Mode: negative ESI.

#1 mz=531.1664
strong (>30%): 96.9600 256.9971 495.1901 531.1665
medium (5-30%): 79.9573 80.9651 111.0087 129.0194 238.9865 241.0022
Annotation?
Losses from the precursor: HCl to 495.1901. Small ions: 129.0194 C5H5O4-, 111.0087 C5H3O3-. Energy setting: 27.5.

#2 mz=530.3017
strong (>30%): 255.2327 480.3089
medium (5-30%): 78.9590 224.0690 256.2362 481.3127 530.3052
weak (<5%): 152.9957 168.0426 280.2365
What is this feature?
Likely the lipid LPC 16:0 (C24H50NO7P, [M+Cl]-). Estimated probability 0.85. Energy setting: 27.5.
Peak formulas, by exact mass: 255.2327 C16H31O2-; 530.3052 precursor

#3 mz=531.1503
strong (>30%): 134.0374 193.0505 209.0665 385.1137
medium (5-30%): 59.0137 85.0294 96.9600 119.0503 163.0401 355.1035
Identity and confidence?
Ion formula probably C26H27O12-. Estimated probability 0.80. Energy setting: 27.5.
Peak formulas, by exact mass: 59.0137 C2H3O2-; 85.0294 C4H5O2-; 119.0503 C8H7O-; 134.0374 C8H6O2-•; 163.0401 C9H7O3-; 193.0505 C10H9O4-; 209.0665 C7H13O7-; 355.1035 C16H19O9-; 385.1137 C17H21O10-

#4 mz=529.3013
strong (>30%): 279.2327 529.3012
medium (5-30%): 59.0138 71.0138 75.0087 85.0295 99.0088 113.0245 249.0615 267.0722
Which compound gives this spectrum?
Tentatively CCCCCC=CCC=CCCCCCCCC(=O)OCC(O)COC1OC(C(=O)O)C(O)C(O)C1O or a related isomer (C27H46O10, [M-H]-). Likely class: Fatty Acyls. Estimated probability 0.51. Energy setting: 27.5.
Possible structures for C27H46O10 [M-H]- (probability): 0.37 CCCCCC=CCC=CCCCCCCCC(=O)OCC(O)COC1OC(C(=O)O)C(O)C(O)C1O; 0.63 other
Peak formulas, by exact mass: 59.0138 C2H3O2-; 71.0138 C3H3O2-; 75.0087 C2H3O3-; 85.0295 C4H5O2-; 99.0088 C4H3O3-; 113.0245 C5H5O3-; 249.0615 C9H13O8-; 267.0722 C9H15O9-; 279.2327 C18H31O2-; 529.3012 precursor

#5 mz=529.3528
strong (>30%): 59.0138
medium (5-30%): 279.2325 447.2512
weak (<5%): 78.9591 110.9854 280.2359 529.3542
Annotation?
Likely formula C32H50O6 ([M-H]-, ion C32H49O6-). Estimated probability 0.82. Energy setting: 27.5.
Peak formulas, by exact mass: 59.0138 C2H3O2-; 279.2325 C18H31O2-; 529.3542 precursor

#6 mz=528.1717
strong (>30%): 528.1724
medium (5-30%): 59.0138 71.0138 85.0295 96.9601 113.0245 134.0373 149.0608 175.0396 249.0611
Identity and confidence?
Ion formula probably C23H30NO13-. Estimated probability 0.53. Energy setting: 27.5.
Peak formulas, by exact mass: 59.0138 C2H3O2-; 71.0138 C3H3O2-; 85.0295 C4H5O2-; 113.0245 C5H5O3-; 134.0373 C8H6O2-•; 149.0608 C9H9O2-; 175.0396 C10H7O3-; 249.0611 C9H13O8-; 528.1724 precursor

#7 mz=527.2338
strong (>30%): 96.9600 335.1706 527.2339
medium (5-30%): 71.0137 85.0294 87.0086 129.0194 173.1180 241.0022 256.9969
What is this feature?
Small ions: 129.0194 C5H5O4-, 87.0086 C3H3O3-, 85.0294 C4H5O2-, 71.0137 C3H3O2-. Energy setting: 27.5.

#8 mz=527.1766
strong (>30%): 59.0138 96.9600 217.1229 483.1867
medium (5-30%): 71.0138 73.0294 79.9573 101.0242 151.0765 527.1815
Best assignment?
Ion formula probably C24H31O13-. Estimated probability 0.63. Energy setting: 27.5.
Peak formulas, by exact mass: 59.0138 C2H3O2-; 71.0138 C3H3O2-; 73.0294 C3H5O2-; 101.0242 C4H5O3-; 151.0765 C9H11O2-; 217.1229 C14H17O2-; 483.1867 C23H31O11- loss of CO2; 527.1815 precursor

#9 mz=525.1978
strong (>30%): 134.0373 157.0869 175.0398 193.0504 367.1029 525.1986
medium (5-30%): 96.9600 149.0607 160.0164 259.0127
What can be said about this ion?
Likely formula C25H34O12 ([M-H]-, ion C25H33O12-). Estimated probability 0.99. Energy setting: 27.5.
Peak formulas, by exact mass: 134.0373 C8H6O2-•; 149.0607 C9H9O2-; 157.0869 C8H13O3-; 175.0398 C10H7O3-; 193.0504 C10H9O4-; 525.1986 precursor

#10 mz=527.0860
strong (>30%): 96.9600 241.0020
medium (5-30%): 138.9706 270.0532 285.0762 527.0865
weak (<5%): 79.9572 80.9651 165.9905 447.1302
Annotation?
Likely formula C22H24O13S ([M-H]-, ion C22H23O13S-). Estimated probability 0.72. Energy setting: 27.5.
Peak formulas, by exact mass: 96.9600 HO4S-; 138.9706 C2H3O5S-; 241.0020 C6H9O8S-; 527.0865 precursor

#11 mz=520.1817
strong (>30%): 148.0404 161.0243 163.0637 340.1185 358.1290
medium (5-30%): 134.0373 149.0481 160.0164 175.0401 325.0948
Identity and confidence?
Likely formula C25H31NO11 ([M-H]-, ion C25H30NO11-). Estimated probability 0.99. Energy setting: 27.5.
Peak formulas, by exact mass: 134.0373 C8H6O2-•; 148.0404 C8H6NO2-; 149.0481 C8H7NO2-•; 161.0243 C9H5O3-; 163.0637 C9H9NO2-•; 175.0401 C10H7O3-

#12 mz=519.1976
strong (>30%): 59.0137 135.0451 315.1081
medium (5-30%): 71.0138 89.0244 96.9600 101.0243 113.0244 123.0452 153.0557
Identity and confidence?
Small ions: 153.0557 C8H9O3-, 123.0452 C7H7O2-, 113.0244 C5H5O3-, 101.0243 C4H5O3-, 89.0244 C3H5O3-, 71.0138 C3H3O2-, 59.0137 C2H3O2-. Possible markers: 89.0244 (lactate). Energy setting: 27.5.

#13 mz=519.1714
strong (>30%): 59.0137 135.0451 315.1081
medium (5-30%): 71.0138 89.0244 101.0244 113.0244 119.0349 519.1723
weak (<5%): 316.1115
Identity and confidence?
Likely formula C22H32O14 ([M-H]-, ion C22H31O14-). Likely class: Organooxygen compounds. Estimated probability 0.99. Energy setting: 27.5.
Peak formulas, by exact mass: 59.0137 C2H3O2-; 71.0138 C3H3O2-; 89.0244 C3H5O3-; 101.0244 C4H5O3-; 113.0244 C5H5O3-; 119.0349 C4H7O4-; 135.0451 C8H7O2-; 519.1723 precursor

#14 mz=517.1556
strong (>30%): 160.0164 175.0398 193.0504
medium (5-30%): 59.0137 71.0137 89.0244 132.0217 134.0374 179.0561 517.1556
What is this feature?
Tentatively COc1cc(C=CC(=O)OCC2OC(CO)(OC3OC(CO)C(O)C(O)C3O)C(O)C2O)ccc1O or a related isomer (C22H30O14, [M-H]-). Likely class: Cinnamic acids and derivatives. Estimated probability 0.52. Energy setting: 27.5.
Possible structures for C22H30O14 [M-H]- (probability): 0.16 Arillatose B, COc1cc(C=CC(=O)OCC2OC(OC3(CO)OC(CO)C(O)C3O)C(O)C(O)C2O)ccc1O; 0.07 COc1cc(C=CC(=O)OCC2OC(CO)(OC3OC(CO)C(O)C(O)C3O)C(O)C2O)ccc1O; 0.77 other
Peak formulas, by exact mass: 59.0137 C2H3O2-; 71.0137 C3H3O2-; 89.0244 C3H5O3-; 134.0374 C8H6O2-•; 175.0398 C10H7O3-; 179.0561 C6H11O6-; 193.0504 C10H9O4-; 517.1556 precursor

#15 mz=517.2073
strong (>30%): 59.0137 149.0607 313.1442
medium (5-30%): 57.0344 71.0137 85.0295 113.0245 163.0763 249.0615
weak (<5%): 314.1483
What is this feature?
Ranked ion formulas (unconfirmed): C27H33O10- (92% of fragment height). The first would be C27H34O10 as [M-H]-. Assuming C27H33O10-: main product ions: 313.1442 C19H21O4-, 249.0615 C9H13O8-, 163.0763 C10H11O2-, 149.0607 C9H9O2-, 113.0245 C5H5O3-, 85.0295 C4H5O2-, 71.0137 C3H3O2-, 59.0137 C2H3O2-, 57.0344 C3H5O-. Energy setting: 27.5.

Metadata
Organism listed for the study: Bassia scoparia
Instrument: Q Exactive
Data set: Reference metabolome of Bassia scoparia, several tissues, redundant spectra removed
